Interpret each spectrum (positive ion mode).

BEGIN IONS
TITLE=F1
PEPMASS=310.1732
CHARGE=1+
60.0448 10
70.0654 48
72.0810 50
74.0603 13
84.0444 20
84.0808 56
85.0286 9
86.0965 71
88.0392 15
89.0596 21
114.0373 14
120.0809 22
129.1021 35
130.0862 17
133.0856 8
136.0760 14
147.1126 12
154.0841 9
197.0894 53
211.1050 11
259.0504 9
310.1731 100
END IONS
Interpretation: Main product ions: 197.0894 C7H14N2NaO3+, 86.0965 C5H12N+, 84.0808 C5H10N+. Likely formula C13H25N3O4 ([M+Na]+, ion C13H25N3NaO4+). Estimated probability 0.89. Retention time: 2.1 min.

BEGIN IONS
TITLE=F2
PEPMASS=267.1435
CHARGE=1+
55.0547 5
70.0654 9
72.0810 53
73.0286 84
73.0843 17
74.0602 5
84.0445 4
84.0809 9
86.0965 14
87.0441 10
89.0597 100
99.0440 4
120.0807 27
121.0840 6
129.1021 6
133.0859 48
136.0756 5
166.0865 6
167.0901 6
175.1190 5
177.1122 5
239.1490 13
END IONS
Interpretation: Neutral losses: CO to 239.1490. Low-mass fragments fit 120.0807 C8H10N+, 89.0597 C4H9O2+, 86.0965 C5H12N+, 73.0286 C3H5O2+, 72.0810 C4H10N+. Retention time: 1.9 min.

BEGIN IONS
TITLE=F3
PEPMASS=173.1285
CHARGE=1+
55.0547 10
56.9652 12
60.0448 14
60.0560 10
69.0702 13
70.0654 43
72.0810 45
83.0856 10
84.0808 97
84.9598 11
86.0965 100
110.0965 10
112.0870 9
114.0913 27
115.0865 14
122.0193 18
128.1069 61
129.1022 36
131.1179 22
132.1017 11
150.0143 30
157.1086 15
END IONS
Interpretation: Fragments: 128.1069 C7H14NO+, 86.0965 C5H12N+, 84.0808 C5H10N+, 72.0810 C4H10N+. Likely formula C8H16N2O2 ([M+H]+, ion C8H17N2O2+). Likely class: Carboxylic acids and derivatives. Estimated probability 0.79. Retention time: 2.0 min.

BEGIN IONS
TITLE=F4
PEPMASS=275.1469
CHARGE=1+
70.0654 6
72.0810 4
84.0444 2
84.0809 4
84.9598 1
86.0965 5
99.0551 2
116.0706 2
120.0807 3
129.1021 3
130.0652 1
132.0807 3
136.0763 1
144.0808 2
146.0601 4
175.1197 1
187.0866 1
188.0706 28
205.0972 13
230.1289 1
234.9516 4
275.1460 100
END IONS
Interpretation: Low-mass fragments fit 129.1021 C6H13N2O+, 86.0965 C5H12N+, 84.0809 C5H10N+, 72.0810 C4H10N+, 70.0654 C4H8N+. Retention time: 1.9 min.

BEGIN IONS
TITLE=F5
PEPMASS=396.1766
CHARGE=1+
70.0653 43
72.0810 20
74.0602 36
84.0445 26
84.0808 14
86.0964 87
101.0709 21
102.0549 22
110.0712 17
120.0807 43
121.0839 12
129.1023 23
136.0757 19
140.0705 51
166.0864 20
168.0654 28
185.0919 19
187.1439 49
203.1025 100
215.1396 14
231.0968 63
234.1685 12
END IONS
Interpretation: Fragments: 231.0968 C9H15N2O5+, 203.1025 C8H15N2O4+, 86.0964 C5H12N+. [M+H]+ of C18H25N3O7; a weak lead is Thr-Glu-Phe, CC(O)C(N)C(=O)NC(CCC(=O)O)C(=O)NC(Cc1ccccc1)C(=O)O or something close to it. Estimated probability 0.52. Retention time: 2.0 min.
Candidates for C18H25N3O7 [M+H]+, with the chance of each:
- Thr-Glu-Phe, CC(O)C(N)C(=O)NC(CCC(=O)O)C(=O)NC(Cc1ccccc1)C(=O)O (52%)
- Glu-Thr-Phe, CC(O)C(NC(=O)C(N)CCC(=O)O)C(=O)NC(Cc1ccccc1)C(=O)O (6%)
- other (42%)

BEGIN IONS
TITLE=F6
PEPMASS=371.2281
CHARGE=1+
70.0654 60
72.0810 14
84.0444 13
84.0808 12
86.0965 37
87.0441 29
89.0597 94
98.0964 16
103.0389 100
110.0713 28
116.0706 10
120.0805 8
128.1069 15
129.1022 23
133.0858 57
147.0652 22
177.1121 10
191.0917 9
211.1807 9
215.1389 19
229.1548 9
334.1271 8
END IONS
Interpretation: Tentative formulas, best first: C17H31N4O5+ (100% of fragment height). The first would be C17H30N4O5 as [M+H]+. If C17H31N4O5+: assigned ions: 103.0389 C4H7O3+, 70.0654 C4H8N+. Retention time: 1.9 min.

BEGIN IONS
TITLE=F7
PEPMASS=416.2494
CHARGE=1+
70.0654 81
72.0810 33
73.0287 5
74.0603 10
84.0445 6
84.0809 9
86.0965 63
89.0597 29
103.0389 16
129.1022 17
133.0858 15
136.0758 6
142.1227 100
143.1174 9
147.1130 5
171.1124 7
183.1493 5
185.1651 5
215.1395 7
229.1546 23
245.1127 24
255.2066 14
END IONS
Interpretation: Fragments: 142.1227 C8H16NO+, 86.0965 C5H12N+, 70.0654 C4H8N+. Best ion formula, uncertain: C18H34N5O6+. Estimated probability 0.59. Retention time: 1.9 min.

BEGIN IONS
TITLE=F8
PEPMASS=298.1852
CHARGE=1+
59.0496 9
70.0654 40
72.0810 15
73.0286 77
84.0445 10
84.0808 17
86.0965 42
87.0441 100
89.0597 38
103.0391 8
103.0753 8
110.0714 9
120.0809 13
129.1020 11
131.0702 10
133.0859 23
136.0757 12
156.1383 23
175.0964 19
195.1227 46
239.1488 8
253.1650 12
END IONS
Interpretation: The ion is C12H28NO7+. This scan alone may not settle the call. Estimated probability 0.92. Retention time: 1.9 min.

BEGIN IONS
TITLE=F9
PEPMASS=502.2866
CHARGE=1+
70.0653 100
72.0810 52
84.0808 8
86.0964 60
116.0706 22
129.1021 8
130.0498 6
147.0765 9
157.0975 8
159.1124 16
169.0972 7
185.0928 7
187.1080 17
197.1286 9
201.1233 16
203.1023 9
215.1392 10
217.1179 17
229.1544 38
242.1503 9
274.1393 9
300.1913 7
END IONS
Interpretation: Assigned ions: 86.0964 C5H12N+, 72.0810 C4H10N+, 70.0653 C4H8N+. Best ion formula, uncertain: C22H40N5O8+. Estimated probability 0.59. Retention time: 1.9 min.

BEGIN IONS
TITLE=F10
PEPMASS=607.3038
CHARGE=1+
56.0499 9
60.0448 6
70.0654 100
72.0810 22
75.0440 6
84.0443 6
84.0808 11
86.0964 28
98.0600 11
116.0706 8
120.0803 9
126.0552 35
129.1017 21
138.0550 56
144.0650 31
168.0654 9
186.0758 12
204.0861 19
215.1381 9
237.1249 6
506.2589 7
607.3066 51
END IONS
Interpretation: Best ion formula, uncertain: C26H44N6NaO9+. This ion alone may not settle the call. Estimated probability 0.59. Retention time: 2.0 min.

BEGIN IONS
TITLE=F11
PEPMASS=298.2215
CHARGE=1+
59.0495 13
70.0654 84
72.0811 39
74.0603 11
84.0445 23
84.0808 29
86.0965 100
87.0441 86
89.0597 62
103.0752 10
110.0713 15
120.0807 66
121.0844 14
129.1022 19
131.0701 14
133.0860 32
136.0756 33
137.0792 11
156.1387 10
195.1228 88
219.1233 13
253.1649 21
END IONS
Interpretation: Neutral losses: C2H7N to 253.1649. Low-mass fragments fit 89.0597 C4H9O2+, 87.0441 C4H7O2+, 86.0965 C5H12N+, 72.0811 C4H10N+, 70.0654 C4H8N+. Retention time: 2.1 min.

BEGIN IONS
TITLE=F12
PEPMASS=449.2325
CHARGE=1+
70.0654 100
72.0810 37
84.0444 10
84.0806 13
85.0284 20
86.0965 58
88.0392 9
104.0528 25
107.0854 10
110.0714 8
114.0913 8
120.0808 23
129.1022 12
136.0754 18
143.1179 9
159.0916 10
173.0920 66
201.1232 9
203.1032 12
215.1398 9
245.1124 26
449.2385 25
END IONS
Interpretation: Low-mass fragments fit 173.0920 C7H13N2O3+, 120.0808 C8H10N+, 86.0965 C5H12N+, 72.0810 C4H10N+, 70.0654 C4H8N+. Retention time: 2.0 min.

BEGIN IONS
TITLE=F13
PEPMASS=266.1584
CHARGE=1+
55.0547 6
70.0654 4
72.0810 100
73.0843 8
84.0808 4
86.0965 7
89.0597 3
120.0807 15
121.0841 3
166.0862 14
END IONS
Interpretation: Tentative formulas, best first: C11H24NO6+ (75% of fragment height). Low-mass fragments fit 120.0807 C8H10N+, 86.0965 C5H12N+, 72.0810 C4H10N+, 55.0547 C4H7+. Retention time: 2.0 min.

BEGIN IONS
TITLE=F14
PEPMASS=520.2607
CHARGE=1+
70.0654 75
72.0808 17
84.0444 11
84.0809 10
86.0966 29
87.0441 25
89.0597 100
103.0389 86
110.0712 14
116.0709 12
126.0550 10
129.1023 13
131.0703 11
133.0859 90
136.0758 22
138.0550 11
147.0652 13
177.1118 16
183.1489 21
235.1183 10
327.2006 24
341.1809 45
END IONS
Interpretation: Tentative formulas, best first: C21H38N5O10+ (100% of fragment height). Low-mass fragments fit 103.0389 C4H7O3+, 89.0597 C4H9O2+, 87.0441 C4H7O2+, 86.0966 C5H12N+, 70.0654 C4H8N+. Retention time: 2.0 min.

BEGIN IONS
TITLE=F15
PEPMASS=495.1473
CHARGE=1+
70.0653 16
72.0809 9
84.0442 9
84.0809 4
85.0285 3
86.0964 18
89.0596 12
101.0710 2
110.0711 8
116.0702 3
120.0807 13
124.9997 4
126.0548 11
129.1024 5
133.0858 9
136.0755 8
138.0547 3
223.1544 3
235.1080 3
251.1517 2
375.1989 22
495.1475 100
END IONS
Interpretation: Low-mass fragments fit 126.0548 C6H8NO2+, 120.0807 C8H10N+, 89.0596 C4H9O2+, 86.0964 C5H12N+, 70.0653 C4H8N+. Retention time: 1.9 min.

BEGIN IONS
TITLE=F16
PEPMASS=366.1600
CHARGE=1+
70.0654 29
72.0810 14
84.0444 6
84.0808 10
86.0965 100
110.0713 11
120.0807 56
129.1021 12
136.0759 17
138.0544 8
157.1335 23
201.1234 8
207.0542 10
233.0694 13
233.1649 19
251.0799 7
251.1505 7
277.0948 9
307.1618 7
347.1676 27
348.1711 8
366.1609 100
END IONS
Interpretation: Low-mass fragments fit 157.1335 C8H17N2O+, 136.0759 C8H10NO+, 120.0807 C8H10N+, 86.0965 C5H12N+, 70.0654 C4H8N+. Retention time: 2.1 min.

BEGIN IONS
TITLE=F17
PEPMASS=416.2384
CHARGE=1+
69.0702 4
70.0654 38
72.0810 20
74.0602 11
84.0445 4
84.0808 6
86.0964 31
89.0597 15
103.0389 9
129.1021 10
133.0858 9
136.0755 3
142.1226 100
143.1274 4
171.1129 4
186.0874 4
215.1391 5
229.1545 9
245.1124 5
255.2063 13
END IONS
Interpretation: Tentative formulas, best first: C19H34N3O7+ (97% of fragment height). The first would be C19H33N3O7 as [M+H]+. If C19H34N3O7+: peaks explained: 142.1226 C8H16NO+, 86.0964 C5H12N+, 72.0810 C4H10N+, 70.0654 C4H8N+. Retention time: 1.9 min.

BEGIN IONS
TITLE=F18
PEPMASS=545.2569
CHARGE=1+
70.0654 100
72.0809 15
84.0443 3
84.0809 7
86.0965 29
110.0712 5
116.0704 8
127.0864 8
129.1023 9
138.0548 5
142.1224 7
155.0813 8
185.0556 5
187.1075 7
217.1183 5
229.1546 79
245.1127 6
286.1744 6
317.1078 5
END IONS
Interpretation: Low-mass fragments fit 155.0813 C7H11N2O2+, 129.1023 C6H13N2O+, 86.0965 C5H12N+, 72.0809 C4H10N+, 70.0654 C4H8N+. Retention time: 1.9 min.

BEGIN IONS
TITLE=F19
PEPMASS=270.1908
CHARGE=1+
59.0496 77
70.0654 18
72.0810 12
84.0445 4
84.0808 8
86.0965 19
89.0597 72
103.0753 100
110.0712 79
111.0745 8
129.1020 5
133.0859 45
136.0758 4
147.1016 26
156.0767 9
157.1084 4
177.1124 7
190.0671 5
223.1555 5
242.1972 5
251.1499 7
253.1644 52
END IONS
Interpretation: [M+NH4]+ of C11H24O6, probably 2,5,8,11,14-Pentaoxahexadecan-16-ol, COCCOCCOCCOCCOCCO. Likely class: Organooxygen compounds. Estimated probability 0.87. Retention time: 2.0 min.
Candidates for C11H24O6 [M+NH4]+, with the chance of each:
- 2,5,8,11,14-Pentaoxahexadecan-16-ol, COCCOCCOCCOCCOCCO (87%)
- other (13%)

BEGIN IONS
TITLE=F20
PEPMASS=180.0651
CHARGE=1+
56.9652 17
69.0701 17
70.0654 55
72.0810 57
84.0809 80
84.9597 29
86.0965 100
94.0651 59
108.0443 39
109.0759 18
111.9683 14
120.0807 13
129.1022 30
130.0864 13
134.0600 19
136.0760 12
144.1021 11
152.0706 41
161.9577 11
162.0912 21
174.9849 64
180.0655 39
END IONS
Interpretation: Peaks explained: 152.0706 C8H10NO2+, 108.0443 C6H6NO+, 94.0651 C6H8N+. Best ion formula, uncertain: C9H10NO3+. Retention time: 1.9 min.

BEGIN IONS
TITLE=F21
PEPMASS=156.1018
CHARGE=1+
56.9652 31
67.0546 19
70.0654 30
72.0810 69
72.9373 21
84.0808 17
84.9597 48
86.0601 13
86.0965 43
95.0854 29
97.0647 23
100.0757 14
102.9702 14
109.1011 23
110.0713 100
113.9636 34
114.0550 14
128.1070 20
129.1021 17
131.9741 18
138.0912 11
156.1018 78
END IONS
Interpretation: Fragment formulas: 95.0854 C7H11+, 86.0965 C5H12N+, 72.0810 C4H10N+, 70.0654 C4H8N+. The ion is C8H14NO2+. Estimated probability 1.00. Retention time: 2.0 min.

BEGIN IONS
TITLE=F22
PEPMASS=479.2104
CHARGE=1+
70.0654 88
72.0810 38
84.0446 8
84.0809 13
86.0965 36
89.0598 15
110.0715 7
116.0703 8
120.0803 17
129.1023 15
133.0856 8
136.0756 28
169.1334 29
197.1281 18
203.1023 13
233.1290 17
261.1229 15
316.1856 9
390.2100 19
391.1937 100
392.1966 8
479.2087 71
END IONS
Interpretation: Low-mass fragments fit 169.1334 C9H17N2O+, 136.0756 C8H10NO+, 86.0965 C5H12N+, 72.0810 C4H10N+, 70.0654 C4H8N+. Retention time: 1.9 min.

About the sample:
Source: Homo sapiens
Instrument: Q Exactive
Study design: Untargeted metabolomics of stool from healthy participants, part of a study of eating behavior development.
Method: C18 RP-UHPLC, Q Exactive, positive mode
Material: stool
Extract: ethanol-water (9:1)
Clinical group: healthy
Dataset: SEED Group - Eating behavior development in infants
